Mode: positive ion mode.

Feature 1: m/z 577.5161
67.0529/0.02 [C5H7+], 81.0699/0.02 [C6H9+], 95.0864/0.03 [C7H11+], 105.0719/0.01, 107.0855/0.02 [C8H11+], 109.0992/0.01 [C8H13+], 121.1003/0.01 [C9H13+], 135.1162/0.01 [C10H15+], 149.1300/0.02 [C11H17+], 165.1630/0.01 [C12H21+], 217.1394/0.01, 247.2389/0.02 [C18H31+], 264.1306/0.01, 265.2521/0.02 [C18H33O+], 266.2542/0.01, 339.0120/0.01, 385.1850/0.01, 577.5172/1.00 [precursor]
Tentative composition C37H69O4+. Confidence 0.83. RT 762 s. Collision energy 15.

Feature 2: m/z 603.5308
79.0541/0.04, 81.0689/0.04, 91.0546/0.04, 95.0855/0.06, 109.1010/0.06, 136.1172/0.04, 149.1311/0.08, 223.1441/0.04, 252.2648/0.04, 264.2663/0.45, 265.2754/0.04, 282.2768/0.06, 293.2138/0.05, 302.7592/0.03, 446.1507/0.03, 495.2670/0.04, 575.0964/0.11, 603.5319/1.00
Tentative composition C39H71O4+. A better scan would help confirm this. RT 764 s. Collision energy 15.

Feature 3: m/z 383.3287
81.0705/0.03 [C6H9+], 91.0535/0.03 [C7H7+], 105.0696/0.02 [C8H9+], 107.0484/0.04 [C7H7O+], 117.0701/0.02 [C9H9+], 121.0636/0.02 [C8H9O+], 121.1009/0.02 [C9H13+], 131.0844/0.03 [C10H11+], 135.0823/0.02, 135.1142/0.03, 142.0781/0.02, 145.1008/0.02 [C11H13+], 147.1156/0.02 [C11H15+], 157.1012/0.09 [C12H13+], 211.1449/0.02 [C16H19+], 247.2432/0.03 [C18H31+], 365.3173/0.03 [C27H41+], 383.3287/1.00 [precursor]
Tentative composition C27H43O+. Confidence 0.85. RT 762 s. Collision energy 15.
Structure candidates, most likely first: alfacalcidol, C=C1C(=CC=C2CCCC3(C)C2CCC3C(C)CCCC(C)C)CC(O)CC1O as [M+H-H2O]+ (0.06); CC(C)CCCC(C)C1CCC2C3C(C=O)=C4C=CCCC4(C)C3CCC12C as [M+H]+ (0.05); CC(C)CCCC(C)C1CCC2C3=CC=C4CC(O)C=CC4(C)C3CCC21C as [M+H]+ (0.03); something else (0.86)

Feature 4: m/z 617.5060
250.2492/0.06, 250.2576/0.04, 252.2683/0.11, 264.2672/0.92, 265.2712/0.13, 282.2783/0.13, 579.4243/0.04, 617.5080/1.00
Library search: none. Tentative formulas, best first: C34H69N2O7+ (score 0.10, explains 57%). RT 762 s. Collision energy 15.

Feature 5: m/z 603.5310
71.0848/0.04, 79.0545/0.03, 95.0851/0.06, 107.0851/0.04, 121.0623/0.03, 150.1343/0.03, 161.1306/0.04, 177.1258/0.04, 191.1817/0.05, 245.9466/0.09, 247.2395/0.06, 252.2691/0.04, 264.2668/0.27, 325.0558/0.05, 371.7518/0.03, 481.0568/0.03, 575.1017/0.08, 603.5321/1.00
Tentative composition C39H71O4+. A better scan would help confirm this. RT 761 s. Collision energy 15.

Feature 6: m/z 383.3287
77.0387/0.02 [C6H5+], 81.0697/0.05 [C6H9+], 95.0849/0.04 [C7H11+], 109.1010/0.03 [C8H13+], 119.0855/0.02 [C9H11+], 129.0704/0.02 [C10H9+], 131.0847/0.03 [C10H11+], 141.0685/0.02 [C11H9+], 145.0639/0.02 [C10H9O+], 157.1002/0.04 [C12H13+], 183.1162/0.02 [C14H15+], 189.1655/0.02, 225.1696/0.02, 237.1625/0.02, 303.2660/0.02 [C21H35O+], 365.3181/0.03 [C27H41+], 380.8525/0.02, 383.3288/1.00 [precursor]
Tentative composition C27H43O+. Confidence 0.85. RT 765 s. Collision energy 15.

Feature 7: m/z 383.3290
79.0535/0.05 [C6H7+], 81.0690/0.03 [C6H9+], 91.0556/0.03 [C7H7+], 93.0692/0.03 [C7H9+], 95.0841/0.02 [C7H11+], 105.0699/0.03 [C8H9+], 109.1004/0.06 [C8H13+], 123.1198/0.02, 145.1023/0.04 [C11H13+], 157.0984/0.04, 160.1181/0.03, 163.1474/0.03 [C12H19+], 165.1633/0.02 [C12H21+], 172.1236/0.02, 215.1431/0.02 [C15H19O+], 245.2326/0.02, 247.2459/0.06, 383.3289/1.00 [precursor]
Tentative composition C27H43O+. Confidence 0.85. RT 763 s. Collision energy 15.
Structure candidates, most likely first: alfacalcidol, C=C1C(=CC=C2CCCC3(C)C2CCC3C(C)CCCC(C)C)CC(O)CC1O as [M+H-H2O]+ (0.06); 7alpha,25-dihydroxycholesterol, CC(CCCC(C)(C)O)C1CCC2C3C(O)C=C4CC(O)CCC4(C)C3CCC12C as [M+H-2H2O]+ (0.04); something else (0.90)

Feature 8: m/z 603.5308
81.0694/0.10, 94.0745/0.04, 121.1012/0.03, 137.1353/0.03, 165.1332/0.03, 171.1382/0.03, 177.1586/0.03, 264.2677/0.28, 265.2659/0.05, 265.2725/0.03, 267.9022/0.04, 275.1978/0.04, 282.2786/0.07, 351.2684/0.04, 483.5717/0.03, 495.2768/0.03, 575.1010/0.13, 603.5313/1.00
Tentative composition C39H71O4+. A better scan would help confirm this. RT 763 s. Collision energy 15.

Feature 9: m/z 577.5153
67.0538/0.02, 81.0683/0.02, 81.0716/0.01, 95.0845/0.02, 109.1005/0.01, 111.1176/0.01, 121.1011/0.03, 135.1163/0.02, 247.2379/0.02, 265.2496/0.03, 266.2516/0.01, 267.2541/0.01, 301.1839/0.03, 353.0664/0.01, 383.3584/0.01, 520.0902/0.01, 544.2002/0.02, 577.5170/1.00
Tentative composition C37H69O4+. RT 765 s. Collision energy 15.

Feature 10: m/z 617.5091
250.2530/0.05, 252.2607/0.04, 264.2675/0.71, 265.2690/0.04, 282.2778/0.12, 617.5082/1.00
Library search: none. Tentative formulas, best first: C34H69N2O7+ (score 0.17, explains 52%). RT 763 s. Collision energy 15.

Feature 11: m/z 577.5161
69.0707/0.01 [C5H9+], 71.0861/0.03 [C5H11+], 81.0693/0.03 [C6H9+], 85.1008/0.01 [C6H13+], 93.0692/0.02 [C7H9+], 95.0856/0.02 [C7H11+], 105.0699/0.01 [C8H9+], 107.0862/0.02 [C8H11+], 109.1015/0.04 [C8H13+], 121.1012/0.02 [C9H13+], 135.1170/0.02 [C10H15+], 149.1313/0.02 [C11H17+], 252.2670/0.01, 265.2502/0.02 [C18H33O+], 297.2690/0.01, 396.7107/0.01, 550.2949/0.01, 577.5155/1.00 [precursor]
Tentative composition C37H69O4+. Confidence 0.81. RT 761 s. Collision energy 15.

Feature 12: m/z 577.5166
79.0537/0.01 [C6H7+], 93.0687/0.03 [C7H9+], 95.0849/0.05 [C7H11+], 107.0857/0.03 [C8H11+], 109.0994/0.01 [C8H13+], 135.1171/0.04 [C10H15+], 149.1333/0.01 [C11H17+], 179.1049/0.02 [C11H15O2+], 186.1016/0.01, 221.2219/0.01, 247.2408/0.01 [C18H31+], 291.0627/0.01, 297.0830/0.02, 406.6534/0.02, 449.1364/0.01, 514.2062/0.01, 535.6708/0.01, 577.5157/1.00 [precursor]
Tentative composition C37H69O4+. A better scan would help confirm this. Confidence 0.81. RT 764 s. Collision energy 15.

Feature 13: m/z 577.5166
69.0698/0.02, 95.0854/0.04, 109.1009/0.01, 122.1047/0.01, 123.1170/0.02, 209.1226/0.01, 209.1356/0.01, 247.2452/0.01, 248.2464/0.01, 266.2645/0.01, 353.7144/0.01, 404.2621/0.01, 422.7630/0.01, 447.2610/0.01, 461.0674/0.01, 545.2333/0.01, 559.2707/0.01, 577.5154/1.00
Tentative composition C37H69O4+. A better scan would help confirm this. RT 763 s. Collision energy 15.

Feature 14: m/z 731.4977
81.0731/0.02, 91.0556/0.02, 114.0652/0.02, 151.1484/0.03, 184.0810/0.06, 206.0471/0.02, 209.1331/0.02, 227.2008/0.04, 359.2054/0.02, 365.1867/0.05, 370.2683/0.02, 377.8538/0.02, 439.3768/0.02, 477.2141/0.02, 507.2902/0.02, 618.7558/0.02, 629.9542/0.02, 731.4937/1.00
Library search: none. Formula: undetermined. RT 764 s. Collision energy 15.

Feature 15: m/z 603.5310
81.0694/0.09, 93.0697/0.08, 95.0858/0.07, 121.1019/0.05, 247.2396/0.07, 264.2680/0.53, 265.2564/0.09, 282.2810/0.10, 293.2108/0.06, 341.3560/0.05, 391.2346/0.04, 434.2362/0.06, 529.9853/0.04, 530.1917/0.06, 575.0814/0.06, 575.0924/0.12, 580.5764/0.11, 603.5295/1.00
Tentative composition C39H71O4+. A better scan would help confirm this. RT 762 s. Collision energy 15.

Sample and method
Acquired on: Waters SYNAPT G2-S
